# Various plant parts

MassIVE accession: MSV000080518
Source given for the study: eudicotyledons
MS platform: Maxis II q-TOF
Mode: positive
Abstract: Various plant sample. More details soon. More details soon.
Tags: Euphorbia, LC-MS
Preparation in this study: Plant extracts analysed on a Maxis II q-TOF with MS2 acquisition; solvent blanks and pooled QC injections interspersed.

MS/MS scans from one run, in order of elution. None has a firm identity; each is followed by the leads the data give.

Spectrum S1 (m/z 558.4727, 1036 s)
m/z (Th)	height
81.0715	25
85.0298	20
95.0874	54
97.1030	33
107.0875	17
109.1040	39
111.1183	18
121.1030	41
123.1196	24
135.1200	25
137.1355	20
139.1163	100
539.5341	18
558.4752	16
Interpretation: Composition C32H64NO6+; not identified further. A better scan would help confirm this. Some main peaks are unassigned, so the spectrum may be mixed.

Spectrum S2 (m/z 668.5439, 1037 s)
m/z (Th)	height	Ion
109.1022	12	C8H13+
121.1022	14
147.1190	19
149.1367	12
161.1362	14
259.2101	52
275.2049	32
333.2493	29
341.3105	100
349.2460	17
495.4117	69
496.4173	14
535.4453	21	C37H59O2+
617.5240	45
Interpretation: Tentative composition C39H74NO7+. A better scan would help confirm this. Estimated probability 0.83.

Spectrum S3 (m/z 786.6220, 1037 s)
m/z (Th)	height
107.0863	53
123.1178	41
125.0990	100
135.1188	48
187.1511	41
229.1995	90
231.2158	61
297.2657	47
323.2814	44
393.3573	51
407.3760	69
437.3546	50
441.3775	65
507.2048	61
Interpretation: Low-mass fragments fit 107.0863 C8H11+.

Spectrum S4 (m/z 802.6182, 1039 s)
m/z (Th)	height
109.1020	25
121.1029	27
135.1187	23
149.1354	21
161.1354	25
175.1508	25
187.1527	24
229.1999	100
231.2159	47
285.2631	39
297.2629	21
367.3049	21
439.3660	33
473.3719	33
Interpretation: Low-mass fragments fit 109.1020 C8H13+.

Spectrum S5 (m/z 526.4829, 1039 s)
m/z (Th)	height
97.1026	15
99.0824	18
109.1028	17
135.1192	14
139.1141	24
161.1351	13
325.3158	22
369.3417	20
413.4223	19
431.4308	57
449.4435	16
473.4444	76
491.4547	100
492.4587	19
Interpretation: Tentative composition C32H64NO4+. Some main peaks are unassigned, so the spectrum may be mixed.

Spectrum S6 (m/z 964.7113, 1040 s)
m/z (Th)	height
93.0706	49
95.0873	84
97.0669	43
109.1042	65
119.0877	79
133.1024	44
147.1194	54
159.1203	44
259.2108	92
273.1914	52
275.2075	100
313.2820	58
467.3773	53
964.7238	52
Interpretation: Low-mass fragments fit 93.0706 C7H9+.

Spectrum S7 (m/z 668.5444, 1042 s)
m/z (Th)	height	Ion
95.0869	11	C7H11+
133.1030	12
147.1194	14
259.2107	42
275.2047	27
333.2483	50
341.3116	100
342.3148	11
349.2443	21
535.4463	66	C37H59O2+
575.4771	21
599.5163	12	C36H71O6+ (loss of C3H3NO)
617.5244	48
618.5303	12
Interpretation: Tentative composition C39H74NO7+. A better scan would help confirm this. Estimated probability 0.89.

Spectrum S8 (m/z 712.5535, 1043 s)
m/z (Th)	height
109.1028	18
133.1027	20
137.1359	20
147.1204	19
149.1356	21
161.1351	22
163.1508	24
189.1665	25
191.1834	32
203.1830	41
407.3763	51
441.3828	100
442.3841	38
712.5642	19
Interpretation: Tentative composition C44H74NO6+. A better scan would help confirm this.
